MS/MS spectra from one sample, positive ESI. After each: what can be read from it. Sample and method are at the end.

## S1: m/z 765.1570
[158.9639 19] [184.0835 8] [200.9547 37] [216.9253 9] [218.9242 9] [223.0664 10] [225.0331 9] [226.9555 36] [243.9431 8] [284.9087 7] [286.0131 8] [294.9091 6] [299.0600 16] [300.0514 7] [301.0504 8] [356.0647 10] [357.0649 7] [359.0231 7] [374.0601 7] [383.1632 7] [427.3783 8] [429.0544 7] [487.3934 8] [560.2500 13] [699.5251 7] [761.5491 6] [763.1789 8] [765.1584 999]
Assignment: Reads as siloxane background ion. A better scan would help confirm this. Elutes at 573 s.

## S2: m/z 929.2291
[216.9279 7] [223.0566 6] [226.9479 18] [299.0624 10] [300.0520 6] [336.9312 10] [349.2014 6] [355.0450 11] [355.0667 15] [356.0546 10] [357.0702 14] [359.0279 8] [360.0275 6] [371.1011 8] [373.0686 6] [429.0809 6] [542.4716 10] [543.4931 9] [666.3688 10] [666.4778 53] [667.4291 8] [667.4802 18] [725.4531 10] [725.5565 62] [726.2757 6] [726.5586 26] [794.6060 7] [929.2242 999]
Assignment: Reads as siloxane background ion. A better scan would help confirm this. Elutes at 582 s.

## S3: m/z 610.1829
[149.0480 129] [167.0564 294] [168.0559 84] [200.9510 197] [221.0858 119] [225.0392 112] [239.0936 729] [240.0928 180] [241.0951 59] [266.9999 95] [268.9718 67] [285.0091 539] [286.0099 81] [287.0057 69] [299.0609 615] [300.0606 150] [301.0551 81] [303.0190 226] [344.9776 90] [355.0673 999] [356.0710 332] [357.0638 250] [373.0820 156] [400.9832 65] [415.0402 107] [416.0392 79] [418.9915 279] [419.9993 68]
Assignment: Reads as siloxane background ion. Elutes at 582 s.

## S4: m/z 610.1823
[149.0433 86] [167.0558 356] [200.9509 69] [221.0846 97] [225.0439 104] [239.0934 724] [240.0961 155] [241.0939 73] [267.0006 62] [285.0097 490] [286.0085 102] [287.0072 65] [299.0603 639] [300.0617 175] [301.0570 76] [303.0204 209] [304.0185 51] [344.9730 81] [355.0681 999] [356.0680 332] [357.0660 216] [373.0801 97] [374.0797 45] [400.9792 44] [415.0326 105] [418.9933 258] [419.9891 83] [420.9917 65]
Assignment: Reads as siloxane background ion. A better scan would help confirm this. Elutes at 584 s.

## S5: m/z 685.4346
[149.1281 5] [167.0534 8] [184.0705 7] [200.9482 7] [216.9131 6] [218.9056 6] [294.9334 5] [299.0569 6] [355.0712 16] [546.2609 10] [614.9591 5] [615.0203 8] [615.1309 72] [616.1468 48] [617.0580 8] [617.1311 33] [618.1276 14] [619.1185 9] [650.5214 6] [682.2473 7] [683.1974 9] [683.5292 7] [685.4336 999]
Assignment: Composition C42H63NaO4P+; not identified further. This ion alone may not settle the call. Elutes at 584 s.

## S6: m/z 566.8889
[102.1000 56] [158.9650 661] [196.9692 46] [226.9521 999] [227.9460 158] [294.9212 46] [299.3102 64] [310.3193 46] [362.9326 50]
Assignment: Likely salt cluster ion: C8O8F12Na5+. Elutes at 587 s.

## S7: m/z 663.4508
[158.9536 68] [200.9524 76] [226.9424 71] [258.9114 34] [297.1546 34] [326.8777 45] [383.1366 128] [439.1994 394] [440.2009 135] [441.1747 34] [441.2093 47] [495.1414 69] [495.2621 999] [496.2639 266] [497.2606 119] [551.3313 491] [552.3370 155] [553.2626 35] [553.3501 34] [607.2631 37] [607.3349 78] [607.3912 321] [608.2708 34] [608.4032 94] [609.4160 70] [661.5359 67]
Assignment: Likely Tris(2,4-di-tert-butylphenyl)phosphate, CC(C)(C)c1ccc(OP(=O)(Oc2ccc(C(C)(C)C)cc2C(C)(C)C)Oc2ccc(C(C)(C)C)cc2C(C)(C)C)c(C(C)(C)C)c1 (C42H63O4P, [M+H]+). Class: Organic phosphoric acids and derivatives. Elutes at 590 s.
Fragment ions: 607.3912: C38H56O4P+ (loss of C4H8) | 551.3313: C34H48O4P+ | 495.2621: C30H40O4P+ | 439.1994: C26H32O4P+
Structure candidates for C42H63O4P [M+H]+, most likely first: Tris(2,4-di-tert-butylphenyl)phosphate, CC(C)(C)c1ccc(OP(=O)(Oc2ccc(C(C)(C)C)cc2C(C)(C)C)Oc2ccc(C(C)(C)C)cc2C(C)(C)C)c(C(C)(C)C)c1: 0.81 | something else: 0.19

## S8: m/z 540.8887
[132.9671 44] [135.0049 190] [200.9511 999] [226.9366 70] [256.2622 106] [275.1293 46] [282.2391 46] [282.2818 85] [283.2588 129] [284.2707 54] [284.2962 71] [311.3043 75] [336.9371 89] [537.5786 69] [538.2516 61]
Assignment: Reads as inorganic or metal-containing ion. Elutes at 597 s.

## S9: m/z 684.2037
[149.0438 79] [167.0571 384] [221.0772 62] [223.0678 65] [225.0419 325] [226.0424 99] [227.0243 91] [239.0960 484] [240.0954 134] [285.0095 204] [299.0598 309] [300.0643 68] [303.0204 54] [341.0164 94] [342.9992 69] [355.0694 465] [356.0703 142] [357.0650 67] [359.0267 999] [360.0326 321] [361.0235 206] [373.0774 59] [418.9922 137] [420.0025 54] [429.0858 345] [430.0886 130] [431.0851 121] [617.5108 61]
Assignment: Reads as siloxane background ion. Elutes at 616 s.

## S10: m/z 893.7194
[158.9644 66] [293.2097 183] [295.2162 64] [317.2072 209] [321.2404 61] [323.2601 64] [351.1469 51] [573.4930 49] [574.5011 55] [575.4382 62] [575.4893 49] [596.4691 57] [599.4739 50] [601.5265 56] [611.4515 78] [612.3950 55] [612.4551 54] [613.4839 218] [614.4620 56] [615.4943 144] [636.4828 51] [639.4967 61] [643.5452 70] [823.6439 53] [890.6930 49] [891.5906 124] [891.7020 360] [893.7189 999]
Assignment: Ion formula probably C55H98NaO7+. The call may need more than this one scan. Elutes at 642 s.
Fragment ions: 893.7189: C55H98NaO7+ (precursor) | 823.6439: C50H88NaO7+ (loss of C5H10) | 601.5265: C41H70NaO+ | 575.4893: C33H67O7+ | 575.4382: C37H60NaO3+ | 323.2601: C20H35O3+ | 317.2072: C18H30NaO3+

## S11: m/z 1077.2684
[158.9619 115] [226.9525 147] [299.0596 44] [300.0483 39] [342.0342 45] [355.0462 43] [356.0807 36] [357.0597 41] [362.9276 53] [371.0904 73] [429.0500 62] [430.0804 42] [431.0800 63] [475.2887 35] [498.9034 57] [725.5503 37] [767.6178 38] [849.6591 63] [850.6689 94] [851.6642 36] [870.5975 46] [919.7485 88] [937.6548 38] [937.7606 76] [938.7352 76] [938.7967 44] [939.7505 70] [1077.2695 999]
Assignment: Reads as siloxane background ion. A better scan would help confirm this. Elutes at 644 s.

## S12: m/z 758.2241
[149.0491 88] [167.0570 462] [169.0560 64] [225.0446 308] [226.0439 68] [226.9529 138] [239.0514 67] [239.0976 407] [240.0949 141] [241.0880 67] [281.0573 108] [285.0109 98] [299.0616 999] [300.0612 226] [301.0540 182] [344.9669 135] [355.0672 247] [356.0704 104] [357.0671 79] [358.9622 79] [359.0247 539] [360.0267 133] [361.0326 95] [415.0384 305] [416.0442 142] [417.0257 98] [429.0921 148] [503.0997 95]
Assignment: Reads as siloxane background ion. Elutes at 661 s.

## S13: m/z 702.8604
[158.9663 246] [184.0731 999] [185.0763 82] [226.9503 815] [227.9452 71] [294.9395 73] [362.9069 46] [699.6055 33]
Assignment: Likely salt cluster ion: C7H14O21P2Na9+. A better scan would help confirm this. Elutes at 684 s.

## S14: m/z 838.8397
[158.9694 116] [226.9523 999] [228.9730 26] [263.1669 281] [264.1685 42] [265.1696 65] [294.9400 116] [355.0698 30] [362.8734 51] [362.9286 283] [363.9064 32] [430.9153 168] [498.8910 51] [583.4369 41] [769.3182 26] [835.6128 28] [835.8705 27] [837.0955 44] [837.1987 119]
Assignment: Likely salt cluster ion: C12H8O20F6Na11+. Elutes at 720 s.

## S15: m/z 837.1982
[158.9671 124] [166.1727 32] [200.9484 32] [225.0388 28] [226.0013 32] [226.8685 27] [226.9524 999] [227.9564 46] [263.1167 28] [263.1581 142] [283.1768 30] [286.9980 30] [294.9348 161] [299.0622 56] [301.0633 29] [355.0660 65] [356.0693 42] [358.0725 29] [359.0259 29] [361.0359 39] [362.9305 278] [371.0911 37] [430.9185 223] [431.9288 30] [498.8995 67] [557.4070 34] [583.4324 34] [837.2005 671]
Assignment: Reads as siloxane background ion. A better scan would help confirm this. Elutes at 724 s.

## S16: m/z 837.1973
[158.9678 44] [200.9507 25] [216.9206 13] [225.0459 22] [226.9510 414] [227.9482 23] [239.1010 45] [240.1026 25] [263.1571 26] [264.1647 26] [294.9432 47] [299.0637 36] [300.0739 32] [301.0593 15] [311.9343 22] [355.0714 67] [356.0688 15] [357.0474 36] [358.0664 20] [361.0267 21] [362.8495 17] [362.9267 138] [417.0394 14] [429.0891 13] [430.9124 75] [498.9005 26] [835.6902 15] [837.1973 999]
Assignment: Reads as siloxane background ion. A better scan would help confirm this. Elutes at 728 s.

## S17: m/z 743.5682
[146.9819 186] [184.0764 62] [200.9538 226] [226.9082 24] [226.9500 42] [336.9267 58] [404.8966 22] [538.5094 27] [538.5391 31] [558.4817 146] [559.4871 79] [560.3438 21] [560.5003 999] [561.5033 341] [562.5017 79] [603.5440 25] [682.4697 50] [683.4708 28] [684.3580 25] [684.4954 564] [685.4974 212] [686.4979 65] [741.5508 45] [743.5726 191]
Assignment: Likely the lipid SM 34:0;O3 (C39H81N2O7P, [M+Na]+). Elutes at 730 s.
Fragment ions: 743.5726: C39H81N2NaO7P+ (precursor) | 684.4954: C36H72NNaO7P+ (loss of C3H9N) | 184.0764: C12H10NO+ | 146.9819: C2H5NaO4P+

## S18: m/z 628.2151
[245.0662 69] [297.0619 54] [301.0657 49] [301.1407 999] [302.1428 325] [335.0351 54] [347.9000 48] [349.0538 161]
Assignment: Ranked ion formulas (unconfirmed): C35H34NO10+, score 0.19; C33H35NNaO10+, score 0.13. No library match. Elutes at 795 s.

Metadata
Source given for the study: animalia
MS platform: maXis
Preparation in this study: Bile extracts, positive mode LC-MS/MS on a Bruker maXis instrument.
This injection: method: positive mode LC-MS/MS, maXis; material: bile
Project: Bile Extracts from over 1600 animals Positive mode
